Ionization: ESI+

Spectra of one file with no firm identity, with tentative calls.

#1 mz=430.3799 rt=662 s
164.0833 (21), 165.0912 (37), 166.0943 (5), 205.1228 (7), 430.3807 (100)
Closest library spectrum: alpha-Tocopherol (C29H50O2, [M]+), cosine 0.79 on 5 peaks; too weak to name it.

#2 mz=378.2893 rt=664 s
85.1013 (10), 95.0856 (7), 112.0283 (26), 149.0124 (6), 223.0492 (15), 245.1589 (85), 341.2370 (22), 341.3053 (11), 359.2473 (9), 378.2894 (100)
Fragments with one fitting formula: 95.0856 C7H11+, 85.1013 C6H13+.

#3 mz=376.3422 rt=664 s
81.0700 (11, C6H9+), 85.1012 (11, C6H13+), 95.0856 (23, C7H11+), 97.1013 (14, C7H13+), 109.1013 (15, C8H13+), 111.1169 (10, C8H15+), 123.1170 (10, C9H15+), 267.2686 (32, C18H35O+), 285.2789 (10, C18H37O2+), 341.3053 (100, C21H41O3+)
A weak lead: MG 18:0, C21H42O4, [M+NH4]+. Estimated probability 0.69.

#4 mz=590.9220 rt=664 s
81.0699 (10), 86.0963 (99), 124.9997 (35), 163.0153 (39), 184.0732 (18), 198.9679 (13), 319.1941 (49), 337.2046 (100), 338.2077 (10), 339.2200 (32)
Fragments with one fitting formula: 86.0963 C5H12N+, 81.0699 C6H9+.

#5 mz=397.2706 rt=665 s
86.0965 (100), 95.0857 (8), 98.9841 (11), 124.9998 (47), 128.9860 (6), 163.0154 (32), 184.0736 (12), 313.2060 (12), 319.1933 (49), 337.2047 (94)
Fragments with one fitting formula: 95.0857 C7H11+, 86.0965 C5H12N+.

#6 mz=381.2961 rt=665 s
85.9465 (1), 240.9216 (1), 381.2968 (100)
The ion is C21H42NaO4+. Another ion of the same compound would help confirm this.

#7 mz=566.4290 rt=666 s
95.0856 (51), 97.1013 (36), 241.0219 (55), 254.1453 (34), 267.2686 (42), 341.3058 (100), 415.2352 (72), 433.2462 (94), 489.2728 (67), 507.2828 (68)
Fragments with one fitting formula: 97.1013 C7H13+, 95.0856 C7H11+.

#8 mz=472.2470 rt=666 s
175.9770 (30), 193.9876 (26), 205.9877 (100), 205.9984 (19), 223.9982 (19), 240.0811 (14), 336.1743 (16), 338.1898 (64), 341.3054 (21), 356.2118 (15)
Ranked ion formulas (unconfirmed): C22H38N3O6S+ 0.31.

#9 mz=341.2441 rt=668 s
81.0698 (42, C6H9+), 83.0854 (43, C6H11+), 85.1010 (94, C6H13+), 95.0854 (100, C7H11+), 97.1011 (45, C7H13+), 109.1010 (49, C8H13+), 111.1167 (24, C8H15+), 123.1166 (26, C9H15+), 285.2783 (49), 341.2459 (25, precursor)
A weak lead: FA 20:4 methyl ester, C21H34O2, [M+Na]+. Another ion of the same compound would help confirm this. Estimated probability 0.50.

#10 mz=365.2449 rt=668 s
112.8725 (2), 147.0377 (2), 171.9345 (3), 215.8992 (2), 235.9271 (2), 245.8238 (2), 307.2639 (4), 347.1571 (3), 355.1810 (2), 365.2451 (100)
Tentative composition C23H34NaO2+. Another ion of the same compound would help confirm this.

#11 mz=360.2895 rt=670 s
81.0700 (52, C6H9+), 83.0856 (21, C6H11+), 93.0699 (27, C7H9+), 95.0856 (62, C7H11+), 107.0858 (27, C8H11+), 109.1012 (23, C8H13+), 119.0857 (31, C9H11+), 121.1012 (23, C9H13+), 145.1012 (25, C11H13+), 342.3082 (100)
Tentative composition C23H38NO2+. Estimated probability 0.76.

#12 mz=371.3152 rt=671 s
101.0598 (24, C5H9O2+), 111.0441 (44, C6H7O2+), 129.0547 (100, C6H9O3+), 143.0706 (6, C7H11O3+), 147.0652 (67, C6H11O4+), 198.9680 (3), 264.2689 (3), 362.2595 (29)
[M+H]+ of C22H42O4, probably Di(2-ethylhexyl) adipate, CCCCC(CC)COC(=O)CCCCC(=O)OCC(CC)CCCC. Class: Fatty Acyls. Estimated probability 0.74.
Ranked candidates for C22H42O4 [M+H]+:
  Di(2-ethylhexyl) adipate, CCCCC(CC)COC(=O)CCCCC(=O)OCC(CC)CCCC (74%)
  Dioctyl adipate, CCCCCCCCOC(=O)CCCCC(=O)OCCCCCCCC (7%)
  something else (19%)

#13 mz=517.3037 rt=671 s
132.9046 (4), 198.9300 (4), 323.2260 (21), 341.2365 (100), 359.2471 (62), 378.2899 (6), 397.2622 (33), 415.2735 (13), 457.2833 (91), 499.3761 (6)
Neutral losses: C2H4O2 to 457.2833. Ranked ion formulas (unconfirmed): C23H51O8P2+ 0.13.

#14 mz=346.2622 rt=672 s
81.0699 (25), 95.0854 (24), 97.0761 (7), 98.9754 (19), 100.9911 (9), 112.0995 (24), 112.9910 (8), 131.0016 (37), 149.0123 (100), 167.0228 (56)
Fragments with one fitting formula: 97.0761 C5H9N2+, 95.0854 C7H11+, 81.0699 C6H9+.

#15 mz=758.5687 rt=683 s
86.0965 (4), 184.0735 (100, C5H15NO4P+)
A weak lead: PC 34:2, C42H80NO8P, [M+H]+. Estimated probability 0.54.

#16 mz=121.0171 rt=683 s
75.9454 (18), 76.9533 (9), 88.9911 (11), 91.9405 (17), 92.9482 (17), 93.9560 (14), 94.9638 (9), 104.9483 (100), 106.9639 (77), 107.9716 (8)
Likely inorganic or metal-containing ion. Estimated probability 0.80.

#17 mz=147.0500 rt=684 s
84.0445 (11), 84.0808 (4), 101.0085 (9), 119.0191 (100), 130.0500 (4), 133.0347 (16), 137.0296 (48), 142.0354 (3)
Neutral losses: C2H4 to 119.0191.

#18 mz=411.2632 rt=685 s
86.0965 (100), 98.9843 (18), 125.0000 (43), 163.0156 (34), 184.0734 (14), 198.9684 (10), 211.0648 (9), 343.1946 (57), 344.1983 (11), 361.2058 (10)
Fragments with one fitting formula: 86.0965 C5H12N+.

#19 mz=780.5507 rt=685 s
86.0965 (29, C5H12N+), 146.9819 (100, C2H5NaO4P+), 184.0735 (7), 575.5038 (30), 576.5074 (10), 597.4858 (95), 598.4891 (31), 721.4781 (33, C39H71NaO8P+), 722.4816 (13), 780.5518 (15, precursor)
A weak lead: PC 34:2, C42H80NO8P, [M+Na]+. Estimated probability 0.60.

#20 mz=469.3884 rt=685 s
83.0856 (14, C6H11+), 85.0286 (29, C4H5O2+), 95.0857 (12, C7H11+), 97.1013 (13, C7H13+), 135.1169 (10, C10H15+), 291.2323 (42), 397.3472 (17, C28H45O+), 415.3574 (100, C28H47O2+), 416.3610 (20), 433.3678 (34, C28H49O3+)
Tentative composition C28H53O5+. Estimated probability 0.71.

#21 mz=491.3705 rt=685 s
211.1308 (4, C10H20NaO3+), 239.1620 (4, C12H24NaO3+), 303.2296 (1, C18H32NaO2+), 349.2355 (1, C19H34NaO4+), 491.3710 (100, precursor)
Tentative composition C28H52NaO5+. Another ion of the same compound would help confirm this. Estimated probability 0.69.

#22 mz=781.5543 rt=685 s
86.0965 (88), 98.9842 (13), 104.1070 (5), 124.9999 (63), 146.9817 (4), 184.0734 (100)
Tentative composition C42H80NNaO8P+. Class: Glycerophospholipids. The selected precursor is its M+1 isotope peak. Estimated probability 0.90.

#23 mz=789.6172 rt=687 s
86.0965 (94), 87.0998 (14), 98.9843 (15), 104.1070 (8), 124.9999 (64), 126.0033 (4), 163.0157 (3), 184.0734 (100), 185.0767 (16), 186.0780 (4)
Fragments with one fitting formula: 104.1070 C5H14NO+, 86.0965 C5H12N+.

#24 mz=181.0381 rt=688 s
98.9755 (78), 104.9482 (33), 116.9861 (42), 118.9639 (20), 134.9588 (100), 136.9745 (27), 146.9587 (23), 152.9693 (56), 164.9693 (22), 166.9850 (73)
Likely inorganic or metal-containing ion. Estimated probability 0.80.

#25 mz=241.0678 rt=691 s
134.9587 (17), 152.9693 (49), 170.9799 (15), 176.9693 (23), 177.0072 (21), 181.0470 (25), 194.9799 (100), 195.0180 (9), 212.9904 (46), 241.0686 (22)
The ion is C9H14NaO6+. Much of the strong signal is not assigned to this ion.

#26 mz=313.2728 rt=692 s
83.0854 (69, C6H11+), 95.0854 (73, C7H11+), 97.1010 (82, C7H13+), 109.1011 (57, C8H13+), 141.1273 (65, C9H17O+), 155.1427 (100, C10H19O+), 245.2258 (68, C18H29+), 263.2365 (69, C18H31O+), 299.2579 (63, C18H35O3+), 313.2737 (57, precursor)
Likely formula C19H36O3 ([M+H]+, ion C19H37O3+). Estimated probability 0.89.

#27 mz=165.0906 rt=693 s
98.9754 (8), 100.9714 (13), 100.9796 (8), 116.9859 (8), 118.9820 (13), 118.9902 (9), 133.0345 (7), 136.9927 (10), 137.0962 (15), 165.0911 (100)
Tentative composition C10H13O2+.

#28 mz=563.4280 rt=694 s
247.1664 (4), 283.1883 (51, C14H28NaO4+), 339.2509 (100, C18H36NaO4+), 340.2549 (7), 563.4281 (88, precursor)
Tentative composition C32H60NaO6+. Estimated probability 0.67.

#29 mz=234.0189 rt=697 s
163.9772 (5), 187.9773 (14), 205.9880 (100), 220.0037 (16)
Likely inorganic or metal-containing ion. Estimated probability 0.80.

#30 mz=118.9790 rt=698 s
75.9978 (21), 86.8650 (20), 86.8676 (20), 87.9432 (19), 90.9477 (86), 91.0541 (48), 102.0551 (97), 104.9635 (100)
Neutral losses: C2H4 to 90.9477.

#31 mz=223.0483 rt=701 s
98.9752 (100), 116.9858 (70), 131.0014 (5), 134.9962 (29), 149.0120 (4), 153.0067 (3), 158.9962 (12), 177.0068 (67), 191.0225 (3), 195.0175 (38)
Probably not a sample metabolite as such: calcium adduct ion, CaC6H15O6+. Estimated probability 0.97.

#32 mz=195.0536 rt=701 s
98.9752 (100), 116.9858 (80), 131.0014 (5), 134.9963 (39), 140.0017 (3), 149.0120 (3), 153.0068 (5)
Probably not a sample metabolite as such: calcium adduct ion, CaC5H15O5+. Estimated probability 0.92.

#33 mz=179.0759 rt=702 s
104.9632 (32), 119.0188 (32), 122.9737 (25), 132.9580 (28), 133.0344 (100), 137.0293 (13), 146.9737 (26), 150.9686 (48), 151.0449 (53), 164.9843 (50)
Neutral losses: C2H4 to 151.0449, C3H6 to 137.0293, C2H6O to 133.0344.

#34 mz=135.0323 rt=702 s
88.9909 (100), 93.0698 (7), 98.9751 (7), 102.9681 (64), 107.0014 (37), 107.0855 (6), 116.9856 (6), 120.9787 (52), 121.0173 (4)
Probably not a sample metabolite as such: calcium adduct ion, CaC3H11O3+. Estimated probability 0.62.
